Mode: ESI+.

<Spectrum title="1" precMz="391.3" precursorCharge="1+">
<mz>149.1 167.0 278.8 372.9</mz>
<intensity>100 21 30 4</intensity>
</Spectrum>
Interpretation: Ion formula probably C24H39O4+. This scan alone may not settle the call. tR 692 s. CE 35.

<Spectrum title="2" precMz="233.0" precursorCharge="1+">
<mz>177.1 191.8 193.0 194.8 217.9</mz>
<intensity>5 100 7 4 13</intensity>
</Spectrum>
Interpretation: Reads as inorganic or metal-containing ion. Confidence 0.65. tR 692 s. CE 35.

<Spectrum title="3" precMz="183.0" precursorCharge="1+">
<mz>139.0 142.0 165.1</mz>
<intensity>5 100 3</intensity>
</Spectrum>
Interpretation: Reads as inorganic or metal-containing ion. Confidence 0.65. tR 695 s. CE 35.

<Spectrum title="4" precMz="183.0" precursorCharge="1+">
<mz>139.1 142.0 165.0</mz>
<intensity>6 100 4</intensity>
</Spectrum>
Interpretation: Reads as inorganic or metal-containing ion. Confidence 0.65. tR 693 s. CE 35.

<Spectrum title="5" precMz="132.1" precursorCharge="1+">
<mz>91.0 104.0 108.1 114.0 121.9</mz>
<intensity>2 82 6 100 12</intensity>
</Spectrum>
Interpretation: Ion formula probably C6H14NO2+. tR 711 s. CE 35.

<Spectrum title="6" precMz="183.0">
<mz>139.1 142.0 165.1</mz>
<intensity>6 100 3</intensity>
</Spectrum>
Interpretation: Reads as inorganic or metal-containing ion. This scan alone may not settle the call. Confidence 0.78. tR 690 s. CE 35.

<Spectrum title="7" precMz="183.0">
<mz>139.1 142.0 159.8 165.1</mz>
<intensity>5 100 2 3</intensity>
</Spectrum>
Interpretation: Reads as inorganic or metal-containing ion. This scan alone may not settle the call. Confidence 0.78. tR 706 s. CE 35.

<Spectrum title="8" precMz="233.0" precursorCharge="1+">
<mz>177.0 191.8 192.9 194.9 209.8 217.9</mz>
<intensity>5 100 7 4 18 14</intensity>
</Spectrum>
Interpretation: Reads as inorganic or metal-containing ion. This scan alone may not settle the call. Confidence 0.78. tR 689 s. CE 35.

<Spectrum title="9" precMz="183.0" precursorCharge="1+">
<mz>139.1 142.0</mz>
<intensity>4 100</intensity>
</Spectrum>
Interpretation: Reads as inorganic or metal-containing ion. This scan alone may not settle the call. Confidence 0.78. tR 700 s. CE 35.

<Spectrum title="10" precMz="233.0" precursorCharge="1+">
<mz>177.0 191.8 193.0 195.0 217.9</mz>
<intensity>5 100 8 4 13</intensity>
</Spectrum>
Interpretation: Reads as inorganic or metal-containing ion. This scan alone may not settle the call. Confidence 0.78. tR 694 s. CE 35.

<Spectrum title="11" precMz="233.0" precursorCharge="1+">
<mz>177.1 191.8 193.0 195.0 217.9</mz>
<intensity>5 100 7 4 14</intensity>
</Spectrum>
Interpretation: Reads as inorganic or metal-containing ion. This scan alone may not settle the call. Confidence 0.78. tR 705 s. CE 35.

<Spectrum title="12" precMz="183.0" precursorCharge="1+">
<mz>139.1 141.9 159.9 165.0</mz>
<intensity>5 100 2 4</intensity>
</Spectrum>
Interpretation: Reads as inorganic or metal-containing ion. This scan alone may not settle the call. Confidence 0.78. tR 703 s. CE 35.

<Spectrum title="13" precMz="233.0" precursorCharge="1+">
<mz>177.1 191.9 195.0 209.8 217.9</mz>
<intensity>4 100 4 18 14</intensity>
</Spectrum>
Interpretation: Reads as inorganic or metal-containing ion. Confidence 0.65. tR 708 s. CE 35.

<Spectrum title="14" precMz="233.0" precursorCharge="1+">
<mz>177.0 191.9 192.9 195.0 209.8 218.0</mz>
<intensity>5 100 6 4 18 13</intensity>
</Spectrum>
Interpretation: Reads as inorganic or metal-containing ion. Confidence 0.80. tR 686 s. CE 35.

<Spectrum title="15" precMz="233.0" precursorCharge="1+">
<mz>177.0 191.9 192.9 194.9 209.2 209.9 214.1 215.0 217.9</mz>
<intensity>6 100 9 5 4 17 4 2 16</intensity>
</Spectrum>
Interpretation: Reads as inorganic or metal-containing ion. Confidence 0.80. tR 700 s. CE 35.

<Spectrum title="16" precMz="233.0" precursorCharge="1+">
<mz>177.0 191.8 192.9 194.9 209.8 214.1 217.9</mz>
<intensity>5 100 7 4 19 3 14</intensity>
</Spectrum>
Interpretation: Reads as inorganic or metal-containing ion. This scan alone may not settle the call. Confidence 0.78. tR 697 s. CE 35.

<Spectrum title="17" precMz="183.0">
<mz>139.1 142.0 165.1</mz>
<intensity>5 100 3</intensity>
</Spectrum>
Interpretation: Reads as inorganic or metal-containing ion. This scan alone may not settle the call. Confidence 0.78. tR 688 s. CE 35.

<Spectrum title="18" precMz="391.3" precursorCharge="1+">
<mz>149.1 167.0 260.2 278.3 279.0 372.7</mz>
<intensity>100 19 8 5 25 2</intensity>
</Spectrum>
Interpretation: Ion formula probably C24H39O4+. This scan alone may not settle the call. tR 690 s. CE 35.

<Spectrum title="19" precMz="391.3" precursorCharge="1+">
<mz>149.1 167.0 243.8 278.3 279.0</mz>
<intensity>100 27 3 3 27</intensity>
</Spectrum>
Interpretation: Ion formula probably C24H39O4+. This scan alone may not settle the call. tR 697 s. CE 35.

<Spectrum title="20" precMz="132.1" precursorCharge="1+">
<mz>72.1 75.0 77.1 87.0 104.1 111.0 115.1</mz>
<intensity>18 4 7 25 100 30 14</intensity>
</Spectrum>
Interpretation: Ion formula probably C6H14NO2+. tR 709 s. CE 35.

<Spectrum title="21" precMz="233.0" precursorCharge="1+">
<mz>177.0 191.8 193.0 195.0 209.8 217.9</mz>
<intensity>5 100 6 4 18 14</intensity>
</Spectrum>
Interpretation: Reads as inorganic or metal-containing ion. Confidence 0.65. tR 710 s. CE 35.

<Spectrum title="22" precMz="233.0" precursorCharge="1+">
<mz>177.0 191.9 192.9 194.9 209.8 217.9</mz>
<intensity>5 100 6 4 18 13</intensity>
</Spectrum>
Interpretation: Reads as inorganic or metal-containing ion. Confidence 0.80. tR 702 s. CE 35.

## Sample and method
Listed for the study as a whole: Physcomitrium patens, blank sample
Instrument: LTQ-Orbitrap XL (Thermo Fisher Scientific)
This injection: strain: Gransden; tissue: gametophore; organism: Physcomitrium patens; treatment: control
Dataset: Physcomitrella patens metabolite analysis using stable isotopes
